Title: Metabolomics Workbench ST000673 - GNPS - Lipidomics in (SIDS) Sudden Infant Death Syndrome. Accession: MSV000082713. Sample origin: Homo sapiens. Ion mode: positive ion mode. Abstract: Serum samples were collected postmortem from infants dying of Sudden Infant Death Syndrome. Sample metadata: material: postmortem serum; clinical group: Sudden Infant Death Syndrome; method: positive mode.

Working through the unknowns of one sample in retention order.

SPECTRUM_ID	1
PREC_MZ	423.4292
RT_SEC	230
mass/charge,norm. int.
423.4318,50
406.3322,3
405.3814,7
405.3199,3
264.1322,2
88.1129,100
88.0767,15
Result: Best ion formula, uncertain: C27H55N2O+. (p = 0.73).
Fragment ions: 423.4318 = C27H55N2O+ precursor; 88.1129 = C5H14N+; 88.0767 = C4H10NO+

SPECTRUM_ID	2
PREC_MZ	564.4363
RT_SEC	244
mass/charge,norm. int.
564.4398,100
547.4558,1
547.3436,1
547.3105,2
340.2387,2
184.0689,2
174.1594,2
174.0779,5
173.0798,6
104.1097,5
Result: Best ion formula, uncertain: C30H63NO6P+.

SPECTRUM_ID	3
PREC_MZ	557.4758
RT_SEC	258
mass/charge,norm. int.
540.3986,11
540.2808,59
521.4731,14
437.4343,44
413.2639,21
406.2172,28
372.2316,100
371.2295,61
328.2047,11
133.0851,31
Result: Best ion formula, uncertain: C33H65O6+. This ion alone may not settle the call.

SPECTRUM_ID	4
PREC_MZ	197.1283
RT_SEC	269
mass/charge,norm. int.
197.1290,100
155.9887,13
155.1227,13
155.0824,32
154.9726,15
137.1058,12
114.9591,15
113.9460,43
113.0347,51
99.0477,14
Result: C10H17N2O2+; most likely C10H16N2O2 as [M+H]+. No structure assigned.

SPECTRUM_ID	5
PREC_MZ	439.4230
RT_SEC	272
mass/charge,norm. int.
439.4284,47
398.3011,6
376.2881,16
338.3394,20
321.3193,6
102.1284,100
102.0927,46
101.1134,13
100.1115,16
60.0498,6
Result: By mass alone: 102.1284 C6H16N+, 100.1115 C6H14N+.

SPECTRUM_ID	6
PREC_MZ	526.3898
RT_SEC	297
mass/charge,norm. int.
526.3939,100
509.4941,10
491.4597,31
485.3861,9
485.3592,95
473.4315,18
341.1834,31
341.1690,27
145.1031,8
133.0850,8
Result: No annotation.

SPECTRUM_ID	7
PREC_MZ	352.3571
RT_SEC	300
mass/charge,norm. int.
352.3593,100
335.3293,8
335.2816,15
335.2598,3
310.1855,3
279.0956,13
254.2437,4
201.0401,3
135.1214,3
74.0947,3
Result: No confident match or formula.

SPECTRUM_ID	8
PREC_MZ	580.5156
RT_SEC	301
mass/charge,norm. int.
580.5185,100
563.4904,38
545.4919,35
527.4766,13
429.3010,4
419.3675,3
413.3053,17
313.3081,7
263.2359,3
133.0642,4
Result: Neutral losses: NH3 to 563.4904.

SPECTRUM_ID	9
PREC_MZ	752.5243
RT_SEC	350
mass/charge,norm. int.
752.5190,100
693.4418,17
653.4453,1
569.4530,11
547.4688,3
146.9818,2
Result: The ion is C40H76NNaO8P+.

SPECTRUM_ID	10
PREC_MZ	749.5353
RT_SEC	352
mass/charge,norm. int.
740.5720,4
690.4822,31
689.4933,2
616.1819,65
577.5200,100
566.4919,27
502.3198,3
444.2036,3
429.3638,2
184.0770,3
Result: C40H78O10P+; most likely C40H77O10P as [M+H]+. No structure assigned. Class: Glycerophospholipids. (p = 0.89).
Fragment ions: 577.5200 = C37H69O4+

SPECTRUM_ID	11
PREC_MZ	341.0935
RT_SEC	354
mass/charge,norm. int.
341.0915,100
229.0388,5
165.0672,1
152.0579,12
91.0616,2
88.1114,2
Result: C19H18O4P+; most likely C19H17O4P as [M+H]+. No structure assigned.

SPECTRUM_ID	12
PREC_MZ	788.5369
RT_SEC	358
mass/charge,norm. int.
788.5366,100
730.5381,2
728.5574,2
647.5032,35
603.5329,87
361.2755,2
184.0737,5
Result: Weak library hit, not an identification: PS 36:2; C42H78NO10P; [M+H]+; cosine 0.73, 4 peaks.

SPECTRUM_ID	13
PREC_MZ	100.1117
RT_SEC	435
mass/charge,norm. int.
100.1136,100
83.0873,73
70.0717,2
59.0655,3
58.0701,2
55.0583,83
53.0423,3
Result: Best ion formula, uncertain: C6H14N+. A better scan would help confirm this.

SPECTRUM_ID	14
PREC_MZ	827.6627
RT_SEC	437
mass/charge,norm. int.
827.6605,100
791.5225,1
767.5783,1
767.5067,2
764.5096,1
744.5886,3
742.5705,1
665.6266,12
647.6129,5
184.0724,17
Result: Best ion formula, uncertain: C47H92N2O7P+.
Fragment ions: 827.6605 = C47H92N2O7P+ precursor; 744.5886 = C42H83NO7P+; 742.5705 = C42H81NO7P+; 665.6266 = C46H81O2+; 184.0724 = C5H15NO4P+

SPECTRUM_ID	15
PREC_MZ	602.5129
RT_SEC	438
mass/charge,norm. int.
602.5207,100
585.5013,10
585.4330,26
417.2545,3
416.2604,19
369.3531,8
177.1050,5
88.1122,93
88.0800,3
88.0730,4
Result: By mass alone: 88.1122 C5H14N+. Tentative formulas, best first: C38H68NO4+ 0.17.

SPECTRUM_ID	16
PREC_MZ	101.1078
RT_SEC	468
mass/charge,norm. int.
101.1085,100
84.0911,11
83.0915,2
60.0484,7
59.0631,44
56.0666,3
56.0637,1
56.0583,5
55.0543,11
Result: Best ion formula, uncertain: C5H13N2+. Possibly formed in the source.

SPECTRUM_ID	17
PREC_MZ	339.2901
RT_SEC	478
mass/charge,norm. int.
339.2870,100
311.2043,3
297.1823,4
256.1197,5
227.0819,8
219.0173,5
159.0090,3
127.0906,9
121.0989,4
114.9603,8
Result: No confident match or formula.

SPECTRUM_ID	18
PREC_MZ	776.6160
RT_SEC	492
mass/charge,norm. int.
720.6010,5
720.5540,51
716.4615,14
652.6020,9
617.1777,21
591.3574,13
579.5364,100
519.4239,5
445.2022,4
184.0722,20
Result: C43H87NO8P+; most likely C43H86NO8P as [M+H]+. No structure assigned. Class: Glycerophospholipids. (p = 0.81).
Fragment ions: 720.5540 = C39H79NO8P+; 579.5364 = C37H71O4+; 184.0722 = C9H12O4+•
Candidates for C43H86NO8P [M+H]+, with the chance of each: CCCCCCCCCCCCCCCCCC(=O)OC(COC(=O)CCCCCCCCCCCCCCC)COP(=O)(O)OCCNC(C)(C)C (in silico) (13%); CCCCCCCCCCCCCCCCCC(=O)OCC(COP(=O)(O)OCCNC(C)(C)C)OC(=O)CCCCCCCCCCCCCCC (in silico) (5%); something else (82%)

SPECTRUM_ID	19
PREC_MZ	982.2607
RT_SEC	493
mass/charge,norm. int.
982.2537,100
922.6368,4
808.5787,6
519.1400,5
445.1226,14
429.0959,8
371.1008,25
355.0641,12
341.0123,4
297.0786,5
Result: Likely siloxane background ion. (p = 0.95)

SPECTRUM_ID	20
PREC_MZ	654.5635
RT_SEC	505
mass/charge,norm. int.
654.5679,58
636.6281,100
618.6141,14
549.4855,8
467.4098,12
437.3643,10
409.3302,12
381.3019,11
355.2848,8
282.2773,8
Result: Best ion formula, uncertain: C39H76NO6+.

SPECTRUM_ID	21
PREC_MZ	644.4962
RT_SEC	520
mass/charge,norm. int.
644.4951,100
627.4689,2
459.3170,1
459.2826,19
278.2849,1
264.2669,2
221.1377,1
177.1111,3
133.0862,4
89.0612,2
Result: Tentatively CCCCCCCCCCCCOCCOCCOCCOCCOCCOCCOCCOCCOCCOCCO or a related isomer (C32H66O11, [M+NH4]+). Class: Organooxygen compounds. (p = 0.51).
Fragment ions: 644.4951 = C32H70NO11+ precursor; 627.4689 = C32H67O11+; 459.2826 = C20H43O11+; 278.2849 = C19H36N+; 221.1377 = C10H21O5+; 133.0862 = C6H13O3+
Candidates for C32H66O11 [M+NH4]+, with the chance of each: CCCCCCCCCCCCOCCOCCOCCOCCOCCOCCOCCOCCOCCOCCO (19%); CCCCCCCCCCC(C)OCCOCCOCCOCCOCCOCCOCCOCCOCCOCCO (in silico) (3%); something else (78%)

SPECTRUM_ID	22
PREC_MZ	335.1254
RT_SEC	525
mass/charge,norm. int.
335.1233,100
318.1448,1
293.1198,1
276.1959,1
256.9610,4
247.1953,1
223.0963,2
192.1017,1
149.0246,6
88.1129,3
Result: The ion is C19H20NaO4+. This ion alone may not settle the call.

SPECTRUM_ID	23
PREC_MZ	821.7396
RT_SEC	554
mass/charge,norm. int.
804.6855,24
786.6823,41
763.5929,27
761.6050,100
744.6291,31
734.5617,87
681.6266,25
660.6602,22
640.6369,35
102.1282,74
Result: Best ion formula, uncertain: C51H98NO6+. What was isolated is the M+1 isotope of that ion.

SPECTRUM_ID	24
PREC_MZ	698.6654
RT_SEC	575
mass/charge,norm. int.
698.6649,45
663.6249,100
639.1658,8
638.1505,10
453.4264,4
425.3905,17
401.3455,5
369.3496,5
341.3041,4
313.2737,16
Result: Tentative formulas, best first: C43H88NO5+ 0.85. Assuming C43H88NO5+: fragment formulas: 663.6249 C43H83O4+, 369.3496 C27H45+, 341.3041 C21H41O3+, 313.2737 C19H37O3+.

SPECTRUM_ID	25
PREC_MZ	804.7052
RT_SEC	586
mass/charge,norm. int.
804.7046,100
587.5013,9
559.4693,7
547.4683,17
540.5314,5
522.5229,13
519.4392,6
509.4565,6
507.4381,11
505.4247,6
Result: The ion is C50H94NO6+. (p = 0.98).
Fragment ions: 804.7046 = C50H94NO6+ precursor; 587.5013 = C38H67O4+; 559.4693 = C36H63O4+; 522.5229 = C34H68NO2+; 519.4392 = C33H59O4+; 509.4565 = C32H61O4+; 507.4381 = C32H59O4+; 505.4247 = C32H57O4+

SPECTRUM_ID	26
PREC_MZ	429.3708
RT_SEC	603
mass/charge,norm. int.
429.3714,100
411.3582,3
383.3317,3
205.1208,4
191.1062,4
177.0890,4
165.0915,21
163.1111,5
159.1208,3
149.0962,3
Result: Neutral losses: C2H6O to 383.3317. Tentative formulas, best first: C29H49O2+ 0.85; C24H49N2O4+ 0.09. Assuming C29H49O2+: peaks explained: 383.3317 C27H43O+, 191.1062 C12H15O2+, 165.0915 C10H13O2+, 163.1111 C11H15O+, 149.0962 C10H13O+.

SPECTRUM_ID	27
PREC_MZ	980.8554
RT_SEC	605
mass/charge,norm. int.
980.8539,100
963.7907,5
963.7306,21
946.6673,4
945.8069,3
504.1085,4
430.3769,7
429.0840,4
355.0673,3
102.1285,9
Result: By mass alone: 102.1285 C6H16N+.

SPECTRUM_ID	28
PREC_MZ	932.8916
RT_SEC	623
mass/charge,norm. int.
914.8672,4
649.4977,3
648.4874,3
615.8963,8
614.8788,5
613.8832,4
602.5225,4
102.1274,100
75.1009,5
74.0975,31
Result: By mass alone: 102.1274 C6H16N+, 74.0975 C4H12N+.

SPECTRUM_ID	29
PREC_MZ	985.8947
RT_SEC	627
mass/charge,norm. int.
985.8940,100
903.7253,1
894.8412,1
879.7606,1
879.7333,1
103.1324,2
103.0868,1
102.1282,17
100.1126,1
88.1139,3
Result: Best ion formula, uncertain: C63H118NO6+. What was isolated is the M+1 isotope of that ion. (p = 0.83)

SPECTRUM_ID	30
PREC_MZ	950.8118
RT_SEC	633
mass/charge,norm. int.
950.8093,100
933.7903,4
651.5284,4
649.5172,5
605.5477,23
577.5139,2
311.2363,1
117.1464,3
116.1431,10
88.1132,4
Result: Neutral losses: NH3 to 933.7903. By mass alone: 116.1431 C7H18N+, 88.1132 C5H14N+.

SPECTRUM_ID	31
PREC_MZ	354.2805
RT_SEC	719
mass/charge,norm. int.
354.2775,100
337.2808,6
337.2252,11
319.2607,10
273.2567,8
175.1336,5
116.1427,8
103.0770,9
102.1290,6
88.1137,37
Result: By mass alone: 116.1427 C7H18N+.

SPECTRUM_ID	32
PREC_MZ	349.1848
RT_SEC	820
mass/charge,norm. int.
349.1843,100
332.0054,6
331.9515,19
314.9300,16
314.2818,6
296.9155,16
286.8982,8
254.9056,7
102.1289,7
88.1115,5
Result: By mass alone: 88.1115 C5H14N+.

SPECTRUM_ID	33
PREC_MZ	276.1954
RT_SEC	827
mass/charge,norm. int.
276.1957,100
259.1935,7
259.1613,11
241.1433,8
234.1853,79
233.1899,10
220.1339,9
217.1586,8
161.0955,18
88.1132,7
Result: C17H26NO2+; most likely C17H25NO2 as [M+H]+. No structure assigned. (p = 0.80).
Fragment ions: 276.1957 = C17H26NO2+ precursor; 234.1853 = C15H24NO+; 233.1899 = C16H25O+; 220.1339 = C13H18NO2+; 217.1586 = C15H21O+; 161.0955 = C11H13O+; 88.1132 = C5H14N+

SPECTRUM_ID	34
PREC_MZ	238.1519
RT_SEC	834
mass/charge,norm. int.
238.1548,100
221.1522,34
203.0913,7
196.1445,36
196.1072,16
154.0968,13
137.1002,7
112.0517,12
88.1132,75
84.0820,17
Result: By mass alone: 88.1132 C5H14N+.
